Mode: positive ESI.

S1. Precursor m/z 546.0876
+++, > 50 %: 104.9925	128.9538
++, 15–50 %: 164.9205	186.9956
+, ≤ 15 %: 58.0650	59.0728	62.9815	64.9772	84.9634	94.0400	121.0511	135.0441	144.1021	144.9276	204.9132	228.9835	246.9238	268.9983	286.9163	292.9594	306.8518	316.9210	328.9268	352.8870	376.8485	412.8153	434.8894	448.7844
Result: Reads as inorganic or metal-containing ion. tR 1.5 min.

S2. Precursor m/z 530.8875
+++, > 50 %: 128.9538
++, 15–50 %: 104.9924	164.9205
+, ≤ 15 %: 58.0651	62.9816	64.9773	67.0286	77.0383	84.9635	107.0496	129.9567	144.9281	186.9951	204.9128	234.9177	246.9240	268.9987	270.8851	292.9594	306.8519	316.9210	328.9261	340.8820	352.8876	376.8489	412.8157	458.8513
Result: Reads as inorganic or metal-containing ion. tR 1.5 min.

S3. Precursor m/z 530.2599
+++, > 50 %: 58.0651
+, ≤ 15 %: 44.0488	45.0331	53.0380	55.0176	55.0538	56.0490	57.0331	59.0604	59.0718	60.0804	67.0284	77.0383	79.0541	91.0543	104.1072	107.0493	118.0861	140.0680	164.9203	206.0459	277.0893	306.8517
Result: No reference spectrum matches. Formula: undetermined. Fragments with one fitting formula: 60.0804 C3H10N+, 59.0604 C2H7N2+, 58.0651 C3H8N+, 57.0331 C3H5O+, 45.0331 C2H5O+. tR 1.1 min.

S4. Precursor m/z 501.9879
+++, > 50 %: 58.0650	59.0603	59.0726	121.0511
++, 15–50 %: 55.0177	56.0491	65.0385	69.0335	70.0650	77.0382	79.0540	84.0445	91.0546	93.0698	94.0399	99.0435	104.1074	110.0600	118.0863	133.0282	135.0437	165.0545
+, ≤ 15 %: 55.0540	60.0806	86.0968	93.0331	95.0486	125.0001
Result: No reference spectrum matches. Formula: undetermined. Fragments with one fitting formula: 118.0863 C5H12NO2+, 110.0600 C6H8NO+, 104.1074 C5H14NO+, 94.0399 C4H4N3+, 93.0698 C7H9+, 93.0331 C6H5O+, 91.0546 C7H7+, 86.0968 C5H12N+, 84.0445 C4H6NO+, 79.0540 C6H7+, 77.0382 C6H5+, 70.0650 C4H8N+, 69.0335 C4H5O+, 65.0385 C5H5+, 60.0806 C3H10N+, 59.0603 C2H7N2+, 58.0650 C3H8N+, 56.0491 C3H6N+, 55.0540 C4H7+, 55.0177 C3H3O+. Commonly read as 104.1074 (choline), 91.0546 (benzyl or tropylium), 84.0445 (glutamate or glutamine fragment), though other structures fit. tR 1.0 min.

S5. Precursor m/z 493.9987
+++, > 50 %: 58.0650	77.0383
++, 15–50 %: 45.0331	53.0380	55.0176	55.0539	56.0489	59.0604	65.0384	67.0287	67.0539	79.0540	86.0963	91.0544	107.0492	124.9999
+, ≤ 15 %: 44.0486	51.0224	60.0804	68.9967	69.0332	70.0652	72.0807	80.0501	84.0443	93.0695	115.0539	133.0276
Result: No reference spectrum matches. Formula: undetermined. Fragments with one fitting formula: 115.0539 C9H7+, 107.0492 C7H7O+, 93.0695 C7H9+, 91.0544 C7H7+, 86.0963 C5H12N+, 84.0443 C4H6NO+, 79.0540 C6H7+, 77.0383 C6H5+, 72.0807 C4H10N+, 70.0652 C4H8N+, 69.0332 C4H5O+, 67.0539 C5H7+, 67.0287 C3H3N2+, 65.0384 C5H5+, 60.0804 C3H10N+, 59.0604 C2H7N2+, 58.0650 C3H8N+, 55.0539 C4H7+, 55.0176 C3H3O+, 45.0331 C2H5O+. Commonly read as 91.0544 (benzyl or tropylium), 86.0963 (leucine or isoleucine immonium), though other structures fit. tR 1.0 min.

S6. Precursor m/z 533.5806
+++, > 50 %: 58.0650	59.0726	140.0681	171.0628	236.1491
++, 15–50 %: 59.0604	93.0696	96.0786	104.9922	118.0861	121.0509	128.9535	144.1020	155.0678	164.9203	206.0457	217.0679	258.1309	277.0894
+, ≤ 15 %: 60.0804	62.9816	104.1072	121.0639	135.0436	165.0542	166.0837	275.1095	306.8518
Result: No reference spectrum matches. Formula: undetermined. Fragments with one fitting formula: 144.1020 C7H14NO2+, 118.0861 C5H12NO2+, 104.1072 C5H14NO+, 93.0696 C7H9+, 60.0804 C3H10N+, 59.0604 C2H7N2+, 58.0650 C3H8N+. tR 1.1 min.

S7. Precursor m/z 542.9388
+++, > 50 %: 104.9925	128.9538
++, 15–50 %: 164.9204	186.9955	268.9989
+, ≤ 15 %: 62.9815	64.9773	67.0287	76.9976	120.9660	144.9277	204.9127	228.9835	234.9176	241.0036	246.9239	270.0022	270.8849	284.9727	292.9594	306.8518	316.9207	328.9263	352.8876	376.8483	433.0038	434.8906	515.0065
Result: Reads as inorganic or metal-containing ion. tR 1.4 min.

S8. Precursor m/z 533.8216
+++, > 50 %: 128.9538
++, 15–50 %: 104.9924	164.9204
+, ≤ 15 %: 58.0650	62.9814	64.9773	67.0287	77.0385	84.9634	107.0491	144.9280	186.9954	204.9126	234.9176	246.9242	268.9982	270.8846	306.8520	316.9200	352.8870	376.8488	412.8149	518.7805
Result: Reads as inorganic or metal-containing ion. tR 1.5 min.

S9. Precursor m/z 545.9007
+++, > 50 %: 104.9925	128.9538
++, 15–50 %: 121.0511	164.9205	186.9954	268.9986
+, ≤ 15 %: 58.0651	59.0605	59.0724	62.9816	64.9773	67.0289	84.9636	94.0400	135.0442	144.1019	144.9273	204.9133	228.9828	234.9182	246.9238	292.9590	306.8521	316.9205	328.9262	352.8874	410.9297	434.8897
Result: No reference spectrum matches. Formula: undetermined. Fragments with one fitting formula: 94.0400 C4H4N3+. tR 1.5 min.

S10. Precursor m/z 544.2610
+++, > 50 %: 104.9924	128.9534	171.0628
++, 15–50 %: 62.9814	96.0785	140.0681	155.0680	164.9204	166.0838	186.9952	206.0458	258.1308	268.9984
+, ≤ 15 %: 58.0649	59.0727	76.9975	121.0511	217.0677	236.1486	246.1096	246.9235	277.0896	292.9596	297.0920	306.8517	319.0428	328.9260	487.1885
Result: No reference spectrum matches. Formula: undetermined. Fragments with one fitting formula: 58.0649 C3H8N+. tR 1.1 min.

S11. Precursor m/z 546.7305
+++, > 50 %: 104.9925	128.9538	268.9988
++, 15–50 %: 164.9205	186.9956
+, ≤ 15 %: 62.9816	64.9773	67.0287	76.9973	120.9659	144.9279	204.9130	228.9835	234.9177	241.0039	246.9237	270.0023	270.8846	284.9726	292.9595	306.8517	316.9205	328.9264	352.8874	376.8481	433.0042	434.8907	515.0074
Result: Reads as inorganic or metal-containing ion. tR 1.4 min.

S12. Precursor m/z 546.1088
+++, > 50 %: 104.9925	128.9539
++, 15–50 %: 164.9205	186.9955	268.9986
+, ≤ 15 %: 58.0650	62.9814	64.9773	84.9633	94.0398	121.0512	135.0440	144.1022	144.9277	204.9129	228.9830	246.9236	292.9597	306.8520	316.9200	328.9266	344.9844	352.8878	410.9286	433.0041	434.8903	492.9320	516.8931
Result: Reads as inorganic or metal-containing ion. tR 1.5 min.

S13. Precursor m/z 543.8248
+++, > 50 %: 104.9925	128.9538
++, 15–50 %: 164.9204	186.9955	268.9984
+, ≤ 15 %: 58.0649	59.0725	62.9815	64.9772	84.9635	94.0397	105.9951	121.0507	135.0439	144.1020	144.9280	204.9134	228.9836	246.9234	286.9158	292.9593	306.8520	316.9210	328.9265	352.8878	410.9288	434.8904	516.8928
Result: Reads as inorganic or metal-containing ion. tR 1.5 min.

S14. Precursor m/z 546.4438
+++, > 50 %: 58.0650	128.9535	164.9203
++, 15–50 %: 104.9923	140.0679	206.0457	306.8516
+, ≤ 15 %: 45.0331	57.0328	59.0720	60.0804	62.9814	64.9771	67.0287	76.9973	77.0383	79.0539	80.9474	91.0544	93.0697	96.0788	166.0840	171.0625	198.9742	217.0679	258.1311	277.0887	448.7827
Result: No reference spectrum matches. Formula: undetermined. Fragments with one fitting formula: 91.0544 C7H7+, 77.0383 C6H5+, 67.0287 C3H3N2+, 60.0804 C3H10N+, 58.0650 C3H8N+, 45.0331 C2H5O+. tR 1.1 min.

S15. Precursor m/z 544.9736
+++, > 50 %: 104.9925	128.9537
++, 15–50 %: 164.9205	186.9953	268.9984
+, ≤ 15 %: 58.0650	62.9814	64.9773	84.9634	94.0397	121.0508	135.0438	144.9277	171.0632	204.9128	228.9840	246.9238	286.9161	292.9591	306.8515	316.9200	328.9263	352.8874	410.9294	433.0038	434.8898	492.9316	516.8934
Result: Reads as inorganic or metal-containing ion. tR 1.5 min.

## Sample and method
Study organism: Water
Sample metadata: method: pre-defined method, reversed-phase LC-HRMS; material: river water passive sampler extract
